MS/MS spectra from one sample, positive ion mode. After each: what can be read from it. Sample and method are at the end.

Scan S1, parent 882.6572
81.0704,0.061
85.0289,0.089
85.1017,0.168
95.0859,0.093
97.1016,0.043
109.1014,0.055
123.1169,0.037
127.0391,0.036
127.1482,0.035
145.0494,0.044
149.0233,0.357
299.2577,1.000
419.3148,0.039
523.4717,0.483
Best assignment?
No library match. Formula: undetermined. Fragments with one fitting formula: 109.1014 C8H13+, 95.0859 C7H11+, 85.1017 C6H13+, 85.0289 C4H5O2+, 81.0704 C6H9+. Retention time: 8.8 min.

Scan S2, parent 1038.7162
84.0450,0.109 "C4H6NO+"
86.0969,1.000 "C5H12N+"
199.1804,0.333 "C11H23N2O+"
201.1233,0.211 "C9H17N2O3+"
226.2164,0.267 "C14H28NO+"
227.1754,0.280 "C12H23N2O2+"
229.1183,0.145 "C10H17N2O4+"
328.1863,0.134 "C15H26N3O5+"
337.2482,0.225 "C19H33N2O3+"
355.2589,0.206 "C19H35N2O4+"
441.2704,0.115
468.3428,0.125
685.4489,0.276
1021.6920,0.105 "C52H93N8O12+ loss of NH3"
Annotation?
Tentatively Lichenysin G14, CCC(C)C1NC(=O)C(CC(C)C)NC(=O)C(CC(=O)O)NC(=O)C(C(C)C)NC(=O)C(CC(C)C)NC(=O)C(CC(C)C)NC(=O)C(CCC(N)=O)NC(=O)CC(CCCCCCCCC(C)C)OC1=O or a related isomer (C52H92N8O12, [M+NH4]+). Retention time: 7.4 min.
Possible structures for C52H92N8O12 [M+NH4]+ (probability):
- CCCCCCCCCCCC1CC(=O)NC(CCC(N)=O)C(=O)NC(CC(C)C)C(=O)NC(CC(C)C)C(=O)NC(C(C)C)C(=O)NC(CC(=O)O)C(=O)NC(CC(C)C)C(=O)NC(CC(C)C)C(=O)O1 0.07
- Lichenysin G14, CCC(C)C1NC(=O)C(CC(C)C)NC(=O)C(CC(=O)O)NC(=O)C(C(C)C)NC(=O)C(CC(C)C)NC(=O)C(CC(C)C)NC(=O)C(CCC(N)=O)NC(=O)CC(CCCCCCCCC(C)C)OC1=O 0.04
- CCCCCCCCCCCC1CC(=O)NC(CCC(N)=O)C(=O)NC(CC(C)C)C(=O)NC(CC(C)C)C(=O)NC(C(C)C)C(=O)NC(CC(=O)O)C(=O)NC(CC(C)C)C(=O)NC(C(C)CC)C(=O)O1 0.04
- something else 0.85

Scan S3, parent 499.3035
75.1003,0.017
83.0862,0.036 "C6H11+"
171.0051,0.019
306.2678,0.024
306.2978,0.032
306.3265,0.033
315.1553,0.167
439.2234,0.035
439.2815,0.468 "C26H40NaO4+ loss of C2H4O2"
458.2979,0.092
480.5128,0.017
499.3025,1.000 "C28H44NaO6+ (precursor)"
Which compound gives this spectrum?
Ion formula probably C28H44NaO6+. Retention time: 7.6 min.

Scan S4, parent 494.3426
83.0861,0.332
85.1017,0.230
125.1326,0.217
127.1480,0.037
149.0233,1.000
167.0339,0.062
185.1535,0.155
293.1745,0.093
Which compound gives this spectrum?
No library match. Formula: undetermined. Fragments with one fitting formula: 125.1326 C9H17+, 85.1017 C6H13+, 83.0861 C6H11+. Retention time: 7.6 min.

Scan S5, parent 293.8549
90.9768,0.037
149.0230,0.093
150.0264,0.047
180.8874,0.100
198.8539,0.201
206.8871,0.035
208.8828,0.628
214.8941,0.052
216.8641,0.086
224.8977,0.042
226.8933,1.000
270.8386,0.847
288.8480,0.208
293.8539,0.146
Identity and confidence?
Reads as inorganic or metal-containing ion. Retention time: 9.9 min.

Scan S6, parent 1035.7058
84.0448,0.136 "C4H6NO+"
86.0969,1.000 "C5H12N+"
199.1802,0.359 "C11H23N2O+"
201.1230,0.238 "C9H17N2O3+"
227.1750,0.284 "C12H23N2O2+"
229.1179,0.141 "C10H17N2O4+"
240.2317,0.314 "C15H30NO+"
258.2423,0.118 "C15H32NO2+"
328.1861,0.147 "C15H26N3O5+"
351.2637,0.244 "C20H35N2O3+"
369.2742,0.261
441.2698,0.134
482.3579,0.127
685.4482,0.238
Identity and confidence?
Tentatively Halobacillin, CCCCCCCCCCCCC1CC(=O)NC(CCC(N)=O)C(=O)NC(CC(C)C)C(=O)NC(CC(C)C)C(=O)NC(C(C)C)C(=O)NC(CC(=O)O)C(=O)NC(CC(C)C)C(=O)NC(C(C)CC)C(=O)O1 or a related isomer (C53H94N8O12, [M+H]+). Retention time: 7.5 min.

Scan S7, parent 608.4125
83.0860,0.149 "C6H11+"
85.1016,0.253 "C6H13+"
89.0602,0.054
125.1324,0.084 "C9H17+"
129.0546,0.105 "C6H9O3+"
133.0862,0.062
149.0233,1.000 "C8H5O3+"
167.0339,0.136 "C8H7O4+"
293.1750,0.217 "C17H25O4+"
306.3116,0.086
306.3396,0.079
306.3677,0.053
309.2786,0.173 "C20H37O2+"
417.2986,0.060 "C26H41O4+"
Which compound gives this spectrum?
Ion formula probably C34H58NO8+. Retention time: 7.4 min.

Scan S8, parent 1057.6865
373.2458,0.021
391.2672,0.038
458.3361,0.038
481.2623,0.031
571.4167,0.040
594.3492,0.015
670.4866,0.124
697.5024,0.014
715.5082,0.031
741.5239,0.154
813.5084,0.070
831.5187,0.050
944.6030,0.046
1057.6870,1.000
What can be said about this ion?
Tentatively Halobacillin, CCCCCCCCCCCCC1CC(=O)NC(CCC(N)=O)C(=O)NC(CC(C)C)C(=O)NC(CC(C)C)C(=O)NC(C(C)C)C(=O)NC(CC(=O)O)C(=O)NC(CC(C)C)C(=O)NC(C(C)CC)C(=O)O1 or a related isomer (C53H94N8O12, [M+Na]+). Retention time: 7.5 min.

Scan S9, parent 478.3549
80.9485,0.140
81.0704,0.089 "C6H9+"
85.0651,0.092 "C5H9O+"
85.1016,0.281 "C6H13+"
90.9771,0.100
123.1165,0.120 "C9H15+"
141.1275,0.525 "C9H17O+"
149.0234,1.000 "C8H5O3+"
155.1427,0.342 "C10H19O+"
169.1587,0.104 "C11H21O+"
216.9219,0.094
306.2863,0.117
306.3156,0.089 "C21H40N+"
306.3471,0.072
Best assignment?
Ion formula probably C28H48NO5+. Retention time: 7.7 min.

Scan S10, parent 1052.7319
84.0448,0.127 "C4H6NO+"
86.0969,1.000 "C5H12N+"
199.1802,0.352 "C11H23N2O+"
201.1230,0.211 "C9H17N2O3+"
227.1750,0.311 "C12H23N2O2+"
229.1180,0.138 "C10H17N2O4+"
240.2317,0.312 "C15H30NO+"
258.2422,0.121 "C15H32NO2+"
328.1860,0.139
351.2637,0.257
369.2742,0.264
441.2701,0.129
482.3584,0.119
685.4482,0.260
What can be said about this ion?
Tentatively Halobacillin, CCCCCCCCCCCCC1CC(=O)NC(CCC(N)=O)C(=O)NC(CC(C)C)C(=O)NC(CC(C)C)C(=O)NC(C(C)C)C(=O)NC(CC(=O)O)C(=O)NC(CC(C)C)C(=O)NC(C(C)CC)C(=O)O1 or a related isomer (C53H94N8O12, [M+NH4]+). Retention time: 7.5 min.

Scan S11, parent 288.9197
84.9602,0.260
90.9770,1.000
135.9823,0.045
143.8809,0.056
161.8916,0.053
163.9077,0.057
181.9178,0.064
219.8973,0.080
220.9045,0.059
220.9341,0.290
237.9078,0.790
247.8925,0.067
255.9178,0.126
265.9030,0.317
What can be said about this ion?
Reads as inorganic or metal-containing ion. Retention time: 11.7 min.

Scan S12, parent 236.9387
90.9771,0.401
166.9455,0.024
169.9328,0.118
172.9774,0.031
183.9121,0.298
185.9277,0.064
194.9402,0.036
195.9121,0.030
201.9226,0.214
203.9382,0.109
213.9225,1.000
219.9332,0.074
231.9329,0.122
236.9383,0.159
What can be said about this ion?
Reads as inorganic or metal-containing ion. Retention time: 12.0 min.

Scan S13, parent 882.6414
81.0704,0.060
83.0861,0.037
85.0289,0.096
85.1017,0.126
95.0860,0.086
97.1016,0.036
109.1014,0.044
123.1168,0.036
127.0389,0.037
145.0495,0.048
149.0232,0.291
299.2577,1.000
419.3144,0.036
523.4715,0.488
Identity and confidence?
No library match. Formula: undetermined. Fragments with one fitting formula: 95.0860 C7H11+, 85.1017 C6H13+, 85.0289 C4H5O2+, 81.0704 C6H9+. Retention time: 8.8 min.

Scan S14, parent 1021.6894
84.0449,0.149 "C4H6NO+"
86.0969,1.000 "C5H12N+"
129.0659,0.116 "C5H9N2O2+"
199.1802,0.368 "C11H23N2O+"
201.1232,0.257 "C9H17N2O3+"
226.2163,0.273 "C14H28NO+"
227.1752,0.275 "C12H23N2O2+"
229.1183,0.150 "C10H17N2O4+"
328.1863,0.144 "C15H26N3O5+"
337.2484,0.226 "C19H33N2O3+"
355.2590,0.252 "C19H35N2O4+"
441.2693,0.139
468.3423,0.120
685.4483,0.204
What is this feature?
Tentatively CCCCCCCCCCCC1CC(=O)NC(CCC(N)=O)C(=O)NC(CC(C)C)C(=O)NC(CC(C)C)C(=O)NC(C(C)C)C(=O)NC(CC(=O)O)C(=O)NC(CC(C)C)C(=O)NC(CC(C)C)C(=O)O1 or a related isomer (C52H92N8O12, [M+H]+). Retention time: 7.4 min.

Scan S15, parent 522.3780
83.0858,0.269 "C6H11+"
85.1017,0.514 "C6H13+"
125.1327,0.409 "C9H17+"
127.1486,0.063 "C9H19+"
149.0233,1.000 "C8H5O3+"
167.0343,0.146 "C8H7O4+"
185.1546,0.067 "C11H21O2+"
293.1754,0.140 "C17H25O4+"
306.3038,0.092
306.3321,0.072
500.5389,0.040
509.2939,0.048
Annotation?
Ion C30H52NO6+, likely [M+NH4]+ of C30H48O6; structure open. Retention time: 7.5 min.

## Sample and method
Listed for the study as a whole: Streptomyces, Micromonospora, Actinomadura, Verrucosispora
Mass spectrometer: Q Exactive
This injection: method: Q Exactive, C18, positive mode; strain: PTE-083; time: 7 days; extract: ethyl acetate; medium: medium A1; material: bacterial culture crude extract
Data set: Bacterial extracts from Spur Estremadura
